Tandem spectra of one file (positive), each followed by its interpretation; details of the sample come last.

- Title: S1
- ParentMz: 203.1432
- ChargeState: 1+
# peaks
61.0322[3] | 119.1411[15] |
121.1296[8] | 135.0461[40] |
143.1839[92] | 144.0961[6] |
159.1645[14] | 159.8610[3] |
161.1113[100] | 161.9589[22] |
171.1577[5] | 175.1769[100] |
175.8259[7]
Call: Composition C14H19O+; not identified further. A better scan would help confirm this. Much of the strong signal is not assigned to this ion. Retention time: 579 s.

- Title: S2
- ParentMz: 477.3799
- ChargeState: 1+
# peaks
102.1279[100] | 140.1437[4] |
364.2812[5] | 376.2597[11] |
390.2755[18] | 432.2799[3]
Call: Small ions: 102.1279 C6H16N+. Ranked ion formulas (unconfirmed): C27H49N4O3+, score 0.39. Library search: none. Retention time: 582 s.

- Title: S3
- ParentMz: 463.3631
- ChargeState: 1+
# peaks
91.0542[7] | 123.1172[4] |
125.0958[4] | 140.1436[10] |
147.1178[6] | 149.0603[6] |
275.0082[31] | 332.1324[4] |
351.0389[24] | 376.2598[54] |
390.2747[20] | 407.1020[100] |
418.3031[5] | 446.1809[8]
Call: Small ions: 147.1178 C11H15+, 140.1436 C9H18N+, 91.0542 C7H7+. No confident formula. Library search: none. Retention time: 584 s.

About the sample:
Organism: Homo sapiens
Acquired on: LTQ Orbitrap Velos
Treatment: icMERS-CoV infection
Material: primary human airway epithelial cells
Time: 48 h
Method: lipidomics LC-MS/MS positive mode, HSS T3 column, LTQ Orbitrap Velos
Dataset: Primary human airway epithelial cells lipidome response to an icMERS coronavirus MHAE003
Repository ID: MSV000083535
